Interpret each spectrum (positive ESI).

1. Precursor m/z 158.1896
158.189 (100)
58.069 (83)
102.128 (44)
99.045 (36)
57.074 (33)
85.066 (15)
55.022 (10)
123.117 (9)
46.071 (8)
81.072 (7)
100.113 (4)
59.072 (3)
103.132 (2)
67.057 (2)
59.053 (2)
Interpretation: Ion formula C10H24N+; adduct and structure open. Much of the strong signal is not assigned to this ion. Observed at 14.9 min.

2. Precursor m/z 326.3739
326.379 (100) = C22H48N+ (precursor)
186.221 (11) = C12H28N+
184.204 (1)
57.074 (1)
71.088 (1)
Interpretation: [M]+ of C22H48N; probably Didecyl-dimethylammonium, CCCCCCCCCC[N+](C)(C)CCCCCCCCCC or a near isomer. Likely class: Organonitrogen compounds. Observed at 14.9 min.
Ranked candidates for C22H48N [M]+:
- Didecyl-dimethylammonium, CCCCCCCCCC[N+](C)(C)CCCCCCCCCC, p=0.87
- not listed, p=0.13

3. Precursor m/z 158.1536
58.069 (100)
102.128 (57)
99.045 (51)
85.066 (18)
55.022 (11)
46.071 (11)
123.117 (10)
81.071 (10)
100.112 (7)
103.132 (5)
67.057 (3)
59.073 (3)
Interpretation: Tentative composition C9H20NO+. Observed at 15.0 min.

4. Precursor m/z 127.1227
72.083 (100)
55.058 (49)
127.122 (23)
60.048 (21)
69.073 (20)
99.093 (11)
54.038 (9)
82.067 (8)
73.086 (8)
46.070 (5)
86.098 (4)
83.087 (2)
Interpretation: Tentative composition C7H15N2+. A better scan would help confirm this. Much of the strong signal is not assigned to this ion. Observed at 15.1 min.

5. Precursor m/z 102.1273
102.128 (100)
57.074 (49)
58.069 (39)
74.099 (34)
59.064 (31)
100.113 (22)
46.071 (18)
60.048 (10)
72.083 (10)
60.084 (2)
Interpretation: Ion formula C6H16N+; adduct and structure open. A better scan would help confirm this. Much of the strong signal is not assigned to this ion. Observed at 15.2 min.

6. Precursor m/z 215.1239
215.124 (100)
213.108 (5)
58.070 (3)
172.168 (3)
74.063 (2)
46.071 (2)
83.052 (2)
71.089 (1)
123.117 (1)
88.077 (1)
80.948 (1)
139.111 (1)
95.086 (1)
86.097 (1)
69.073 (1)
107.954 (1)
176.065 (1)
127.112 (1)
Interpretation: By mass alone: 95.086 C7H11+, 88.077 C4H10NO+, 86.097 C5H12N+. Observed at 15.2 min.

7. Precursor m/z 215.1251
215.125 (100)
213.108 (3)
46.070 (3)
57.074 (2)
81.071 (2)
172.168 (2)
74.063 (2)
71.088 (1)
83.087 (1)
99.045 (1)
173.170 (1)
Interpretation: Not annotated. Observed at 15.4 min.

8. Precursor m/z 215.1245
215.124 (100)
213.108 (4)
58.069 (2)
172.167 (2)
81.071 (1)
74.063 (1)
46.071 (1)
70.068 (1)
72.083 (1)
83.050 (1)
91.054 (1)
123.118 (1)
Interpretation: By mass alone: 81.071 C6H9+. Observed at 15.5 min.

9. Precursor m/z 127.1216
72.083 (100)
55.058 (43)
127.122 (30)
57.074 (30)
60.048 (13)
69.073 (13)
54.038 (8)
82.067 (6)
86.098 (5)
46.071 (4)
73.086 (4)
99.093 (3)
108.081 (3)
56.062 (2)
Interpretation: Tentative composition C7H15N2+. A better scan would help confirm this. Much of the strong signal is not assigned to this ion. Observed at 15.5 min.

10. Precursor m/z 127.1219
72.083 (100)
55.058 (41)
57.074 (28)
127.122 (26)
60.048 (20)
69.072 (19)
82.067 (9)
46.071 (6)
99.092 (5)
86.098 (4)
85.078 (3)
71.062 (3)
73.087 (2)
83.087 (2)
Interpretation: Tentative composition C7H15N2+. A better scan would help confirm this. Much of the strong signal is not assigned to this ion. Observed at 15.6 min.

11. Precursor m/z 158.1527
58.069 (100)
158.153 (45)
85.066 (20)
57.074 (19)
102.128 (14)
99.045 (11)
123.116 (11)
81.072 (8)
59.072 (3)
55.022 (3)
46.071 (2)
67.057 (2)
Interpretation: Tentative composition C9H20NO+. Much of the strong signal is not assigned to this ion. Observed at 15.6 min.

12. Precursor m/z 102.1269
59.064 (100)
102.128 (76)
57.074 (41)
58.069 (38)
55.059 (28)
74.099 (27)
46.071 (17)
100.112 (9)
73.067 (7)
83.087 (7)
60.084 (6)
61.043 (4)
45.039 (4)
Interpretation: Ion formula C6H16N+; adduct and structure open. A better scan would help confirm this. Much of the strong signal is not assigned to this ion. Observed at 15.6 min.

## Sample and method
Organism: Taonia atomaria
Acquired on: LCMS-qTOF
Preparation in this study: Algal surface extracted for 5 s in methanol; analysed by LC-qTOF mass spectrometry.
Run details: material: algal surface extract; extract: methanol, 5 s surface dip
Data set: Taonia atomaria EMPREINTES project
